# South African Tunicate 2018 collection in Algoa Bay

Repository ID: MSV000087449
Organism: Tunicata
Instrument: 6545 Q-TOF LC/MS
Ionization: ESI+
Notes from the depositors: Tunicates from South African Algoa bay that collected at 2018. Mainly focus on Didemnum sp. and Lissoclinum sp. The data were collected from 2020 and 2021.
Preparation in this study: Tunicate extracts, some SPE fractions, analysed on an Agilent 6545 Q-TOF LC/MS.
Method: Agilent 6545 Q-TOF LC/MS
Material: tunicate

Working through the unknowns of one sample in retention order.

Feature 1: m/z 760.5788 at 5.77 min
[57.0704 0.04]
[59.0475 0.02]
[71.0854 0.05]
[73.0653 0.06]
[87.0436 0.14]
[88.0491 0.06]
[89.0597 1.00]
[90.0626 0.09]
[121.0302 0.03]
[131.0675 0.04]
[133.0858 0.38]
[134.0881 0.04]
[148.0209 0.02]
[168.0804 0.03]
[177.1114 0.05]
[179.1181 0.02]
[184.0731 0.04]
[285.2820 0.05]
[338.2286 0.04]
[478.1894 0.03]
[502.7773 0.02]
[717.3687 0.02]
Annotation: Peaks explained: 133.0858 C6H13O3+, 89.0597 C4H9O2+. Tentatively CCCCCCCCCCCCCCOCCOCCOCCOCCOCCOCCOCCOCCOCCOCCOCCOCCO or a related isomer (C38H78O13, [M+NH4]+).
Chance of each structure for C38H78O13 [M+NH4]+: CCCCCCCCCCCCCCOCCOCCOCCOCCOCCOCCOCCOCCOCCOCCOCCOCCO 0.62 | other 0.38

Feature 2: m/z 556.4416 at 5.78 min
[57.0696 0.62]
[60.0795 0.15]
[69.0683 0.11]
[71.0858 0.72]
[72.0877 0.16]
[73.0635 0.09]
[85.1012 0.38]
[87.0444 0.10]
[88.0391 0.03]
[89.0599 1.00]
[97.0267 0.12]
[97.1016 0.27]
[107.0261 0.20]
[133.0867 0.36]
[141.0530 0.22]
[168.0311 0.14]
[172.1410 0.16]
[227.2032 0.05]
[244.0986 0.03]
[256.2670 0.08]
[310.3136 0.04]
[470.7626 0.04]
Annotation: Peaks explained: 89.0599 C4H9O2+, 71.0858 C5H11+, 57.0696 C4H9+. [M+NH4]+ of C28H58O9; probably Octaethylene glycol monododecyl ether, CCCCCCCCCCCCOCCOCCOCCOCCOCCOCCOCCOCCO or a near isomer. Likely class: Organooxygen compounds.
Chance of each structure for C28H58O9 [M+NH4]+: Octaethylene glycol monododecyl ether, CCCCCCCCCCCCOCCOCCOCCOCCOCCOCCOCCOCCO 0.71 | other 0.29

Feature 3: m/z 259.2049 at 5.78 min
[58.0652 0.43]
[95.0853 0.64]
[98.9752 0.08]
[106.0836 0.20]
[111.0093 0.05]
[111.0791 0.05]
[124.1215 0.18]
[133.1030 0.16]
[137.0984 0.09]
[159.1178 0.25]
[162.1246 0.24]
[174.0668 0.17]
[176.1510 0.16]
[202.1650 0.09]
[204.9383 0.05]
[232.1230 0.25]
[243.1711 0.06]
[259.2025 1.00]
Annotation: By mass alone: 95.0853 C7H11+, 58.0652 C3H8N+. Formula: undetermined. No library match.

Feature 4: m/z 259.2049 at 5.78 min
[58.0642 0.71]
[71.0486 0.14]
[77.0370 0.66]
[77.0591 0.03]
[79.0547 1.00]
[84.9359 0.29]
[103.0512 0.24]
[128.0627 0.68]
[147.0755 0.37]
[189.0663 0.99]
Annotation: Tentative composition C18H27O+. A better scan would help confirm this. Some main peaks are unassigned, so the spectrum may be mixed.

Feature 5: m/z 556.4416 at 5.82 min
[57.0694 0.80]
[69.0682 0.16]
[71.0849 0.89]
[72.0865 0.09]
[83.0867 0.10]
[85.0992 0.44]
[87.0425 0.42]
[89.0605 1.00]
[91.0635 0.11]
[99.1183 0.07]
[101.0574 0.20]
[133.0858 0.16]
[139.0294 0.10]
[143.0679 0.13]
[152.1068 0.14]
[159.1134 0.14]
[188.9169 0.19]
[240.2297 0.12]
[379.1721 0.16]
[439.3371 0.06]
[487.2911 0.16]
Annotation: Ion C28H62NO9+, likely [M+NH4]+ of C28H58O9; structure open. A better scan would help confirm this.
Chance of each structure for C28H58O9 [M+NH4]+: Octaethylene glycol monododecyl ether, CCCCCCCCCCCCOCCOCCOCCOCCOCCOCCOCCOCCO 0.45 | other 0.55

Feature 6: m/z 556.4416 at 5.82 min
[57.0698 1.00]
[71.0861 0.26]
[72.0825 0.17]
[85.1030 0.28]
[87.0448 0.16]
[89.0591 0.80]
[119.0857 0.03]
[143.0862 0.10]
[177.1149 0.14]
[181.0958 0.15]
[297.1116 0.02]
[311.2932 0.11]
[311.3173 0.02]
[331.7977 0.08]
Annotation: [M+NH4]+ of C28H58O9; probably Octaethylene glycol monododecyl ether, CCCCCCCCCCCCOCCOCCOCCOCCOCCOCCOCCOCCO or a near isomer. Likely class: Organooxygen compounds.
Chance of each structure for C28H58O9 [M+NH4]+: Octaethylene glycol monododecyl ether, CCCCCCCCCCCCOCCOCCOCCOCCOCCOCCOCCOCCO 0.71 | other 0.29

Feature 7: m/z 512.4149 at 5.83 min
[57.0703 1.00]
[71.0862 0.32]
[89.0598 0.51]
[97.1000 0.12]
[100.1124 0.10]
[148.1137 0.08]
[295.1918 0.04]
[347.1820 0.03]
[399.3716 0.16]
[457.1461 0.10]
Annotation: Tentatively Dodecylheptaglycol, CCCCCCCCCCCCOCCOCCOCCOCCOCCOCCOCCO or a related isomer (C26H54O8, [M+NH4]+). Likely class: Organooxygen compounds.
Chance of each structure for C26H54O8 [M+NH4]+: Dodecylheptaglycol, CCCCCCCCCCCCOCCOCCOCCOCCOCCOCCOCCO 0.51 | other 0.49

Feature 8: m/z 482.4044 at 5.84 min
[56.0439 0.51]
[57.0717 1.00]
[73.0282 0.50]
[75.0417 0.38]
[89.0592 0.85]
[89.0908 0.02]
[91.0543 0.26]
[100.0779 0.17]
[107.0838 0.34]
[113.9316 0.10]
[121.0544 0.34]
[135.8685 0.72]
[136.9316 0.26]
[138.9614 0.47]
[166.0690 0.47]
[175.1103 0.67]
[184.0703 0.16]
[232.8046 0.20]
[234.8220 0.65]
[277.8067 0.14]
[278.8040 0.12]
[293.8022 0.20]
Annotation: The ion is C25H56NO7+. A better scan would help confirm this. Some main peaks are unassigned, so the spectrum may be mixed.

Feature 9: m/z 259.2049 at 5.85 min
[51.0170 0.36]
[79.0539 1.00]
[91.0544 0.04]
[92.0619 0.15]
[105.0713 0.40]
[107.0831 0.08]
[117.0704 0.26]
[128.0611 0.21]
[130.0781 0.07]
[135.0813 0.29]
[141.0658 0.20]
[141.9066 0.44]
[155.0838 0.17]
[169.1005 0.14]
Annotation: Ion C18H27O+, likely [M+H]+ of C18H26O; structure open.
Chance of each structure for C18H26O [M+H]+: Xibornol, Cc1cc(O)c(C2CC3CCC2(C)C3(C)C)cc1C 0.35 | other 0.65

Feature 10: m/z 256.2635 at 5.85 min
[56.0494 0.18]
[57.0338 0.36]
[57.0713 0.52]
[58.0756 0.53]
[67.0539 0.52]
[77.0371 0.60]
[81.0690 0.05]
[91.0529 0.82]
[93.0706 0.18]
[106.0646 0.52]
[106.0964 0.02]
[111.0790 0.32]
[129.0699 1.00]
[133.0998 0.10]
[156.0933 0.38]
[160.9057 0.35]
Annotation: Ion C16H34NO+, likely [M+H]+ of C16H33NO; structure open.

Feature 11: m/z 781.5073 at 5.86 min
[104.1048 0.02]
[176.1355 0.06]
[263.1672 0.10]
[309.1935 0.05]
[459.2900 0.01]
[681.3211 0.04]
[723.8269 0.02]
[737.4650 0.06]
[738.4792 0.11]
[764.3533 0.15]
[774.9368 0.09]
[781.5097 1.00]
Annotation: Tentative composition C38H78KO13+. This ion alone may not settle the call.

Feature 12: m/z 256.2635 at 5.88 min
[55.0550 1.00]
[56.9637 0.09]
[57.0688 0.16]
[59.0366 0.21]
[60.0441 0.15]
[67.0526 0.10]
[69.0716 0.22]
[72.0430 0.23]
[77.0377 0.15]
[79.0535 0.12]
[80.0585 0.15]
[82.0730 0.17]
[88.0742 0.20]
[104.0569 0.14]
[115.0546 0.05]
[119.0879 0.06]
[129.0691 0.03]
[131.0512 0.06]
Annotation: Ion C16H34NO+, likely [M+H]+ of C16H33NO; structure open.

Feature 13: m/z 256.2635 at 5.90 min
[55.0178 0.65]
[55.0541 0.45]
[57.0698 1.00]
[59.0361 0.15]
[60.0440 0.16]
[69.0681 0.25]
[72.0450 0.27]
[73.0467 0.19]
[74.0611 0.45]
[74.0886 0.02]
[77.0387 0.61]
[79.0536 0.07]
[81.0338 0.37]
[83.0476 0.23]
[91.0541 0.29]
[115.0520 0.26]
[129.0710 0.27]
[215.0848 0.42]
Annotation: Ion C16H34NO+, likely [M+H]+ of C16H33NO; structure open.

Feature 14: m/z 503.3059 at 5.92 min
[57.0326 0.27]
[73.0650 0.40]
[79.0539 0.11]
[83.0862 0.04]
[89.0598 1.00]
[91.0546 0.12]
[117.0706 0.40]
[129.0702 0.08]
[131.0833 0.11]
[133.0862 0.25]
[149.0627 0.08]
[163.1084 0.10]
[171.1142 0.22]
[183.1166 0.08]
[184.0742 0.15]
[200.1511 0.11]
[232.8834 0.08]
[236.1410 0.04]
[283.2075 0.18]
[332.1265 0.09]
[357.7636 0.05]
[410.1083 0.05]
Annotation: Peaks explained: 117.0706 C9H9+, 89.0598 C4H9O2+, 73.0650 C4H9O+. [M+H]+ of C22H46O12, probably undecaethylene glycol, OCCOCCOCCOCCOCCOCCOCCOCCOCCOCCOCCO.
Chance of each structure for C22H46O12 [M+H]+: undecaethylene glycol, OCCOCCOCCOCCOCCOCCOCCOCCOCCOCCOCCO 0.87 | other 0.13

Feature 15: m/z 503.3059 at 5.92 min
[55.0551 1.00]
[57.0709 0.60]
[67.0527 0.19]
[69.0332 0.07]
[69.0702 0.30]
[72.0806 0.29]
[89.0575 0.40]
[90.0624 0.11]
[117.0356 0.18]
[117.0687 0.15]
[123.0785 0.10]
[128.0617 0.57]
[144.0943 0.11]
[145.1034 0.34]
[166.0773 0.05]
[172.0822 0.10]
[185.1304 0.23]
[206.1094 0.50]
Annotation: Tentative composition C22H47O12+. A better scan would help confirm this.

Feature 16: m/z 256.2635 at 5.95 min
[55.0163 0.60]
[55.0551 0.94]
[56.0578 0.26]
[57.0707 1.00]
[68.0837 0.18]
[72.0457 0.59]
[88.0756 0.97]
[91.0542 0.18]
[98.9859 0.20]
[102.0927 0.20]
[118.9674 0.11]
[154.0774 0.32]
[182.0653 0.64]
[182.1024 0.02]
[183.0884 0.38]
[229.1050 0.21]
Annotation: The ion is C16H34NO+. A better scan would help confirm this.

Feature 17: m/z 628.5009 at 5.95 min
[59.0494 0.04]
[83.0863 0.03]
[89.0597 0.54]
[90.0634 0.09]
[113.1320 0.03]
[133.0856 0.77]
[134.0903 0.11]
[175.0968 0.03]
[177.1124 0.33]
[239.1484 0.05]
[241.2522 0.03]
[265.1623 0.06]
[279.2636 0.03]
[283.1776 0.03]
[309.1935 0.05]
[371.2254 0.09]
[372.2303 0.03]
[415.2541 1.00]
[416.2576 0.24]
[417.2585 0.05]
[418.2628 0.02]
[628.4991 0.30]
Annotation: Ion C32H70NO10+, likely [M+NH4]+ of C32H66O10; structure open. Likely class: Organooxygen compounds.
Chance of each structure for C32H66O10 [M+NH4]+: CCCCCCCCCCCCCCOCCOCCOCCOCCOCCOCCOCCOCCOCCO 0.29 | CCCCCCCCCCCCC(C)OCCOCCOCCOCCOCCOCCOCCOCCOCCO (in silico) 0.04 | other 0.67

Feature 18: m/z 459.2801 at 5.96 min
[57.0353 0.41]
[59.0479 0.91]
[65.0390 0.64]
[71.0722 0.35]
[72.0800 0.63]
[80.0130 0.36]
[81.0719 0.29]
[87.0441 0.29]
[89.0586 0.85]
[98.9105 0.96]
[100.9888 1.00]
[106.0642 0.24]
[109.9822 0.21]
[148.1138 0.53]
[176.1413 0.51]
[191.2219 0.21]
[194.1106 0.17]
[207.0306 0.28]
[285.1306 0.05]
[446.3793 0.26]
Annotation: Tentative composition C20H43O11+. A better scan would help confirm this. Some main peaks are unassigned, so the spectrum may be mixed.

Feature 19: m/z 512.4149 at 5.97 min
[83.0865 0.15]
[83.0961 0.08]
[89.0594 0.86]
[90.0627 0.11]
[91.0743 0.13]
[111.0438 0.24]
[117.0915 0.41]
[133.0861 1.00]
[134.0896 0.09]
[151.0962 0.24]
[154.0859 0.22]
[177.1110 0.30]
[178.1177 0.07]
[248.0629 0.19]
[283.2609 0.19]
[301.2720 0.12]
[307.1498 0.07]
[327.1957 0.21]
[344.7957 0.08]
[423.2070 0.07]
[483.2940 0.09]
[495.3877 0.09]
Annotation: Tentative composition C26H58NO8+.

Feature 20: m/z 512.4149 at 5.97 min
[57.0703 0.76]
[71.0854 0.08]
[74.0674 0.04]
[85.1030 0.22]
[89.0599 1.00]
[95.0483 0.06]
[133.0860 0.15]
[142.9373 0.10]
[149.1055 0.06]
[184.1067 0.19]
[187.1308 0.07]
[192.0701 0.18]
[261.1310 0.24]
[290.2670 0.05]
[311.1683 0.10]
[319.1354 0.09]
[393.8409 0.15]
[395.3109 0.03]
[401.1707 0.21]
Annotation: Peaks explained: 133.0860 C6H13O3+, 95.0483 C6H7O+, 89.0599 C4H9O2+, 71.0854 C5H11+, 57.0703 C4H9+. Tentatively Dodecylheptaglycol, CCCCCCCCCCCCOCCOCCOCCOCCOCCOCCOCCO or a related isomer (C26H54O8, [M+NH4]+).
Chance of each structure for C26H54O8 [M+NH4]+: Dodecylheptaglycol, CCCCCCCCCCCCOCCOCCOCCOCCOCCOCCOCCO 0.58 | other 0.42

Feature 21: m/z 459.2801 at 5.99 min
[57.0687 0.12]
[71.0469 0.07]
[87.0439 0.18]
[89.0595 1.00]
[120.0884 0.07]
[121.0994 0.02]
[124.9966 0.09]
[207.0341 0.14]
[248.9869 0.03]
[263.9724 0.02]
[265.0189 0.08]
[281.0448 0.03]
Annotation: [M+H]+ of C20H42O11, probably decaethylene glycol, OCCOCCOCCOCCOCCOCCOCCOCCOCCOCCO.
Chance of each structure for C20H42O11 [M+H]+: decaethylene glycol, OCCOCCOCCOCCOCCOCCOCCOCCOCCOCCO 0.83 | other 0.17

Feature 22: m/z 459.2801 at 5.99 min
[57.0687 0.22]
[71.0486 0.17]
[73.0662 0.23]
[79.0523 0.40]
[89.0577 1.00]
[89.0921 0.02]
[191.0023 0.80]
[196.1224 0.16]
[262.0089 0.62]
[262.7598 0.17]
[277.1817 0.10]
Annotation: Tentative composition C20H43O11+. Some main peaks are unassigned, so the spectrum may be mixed.
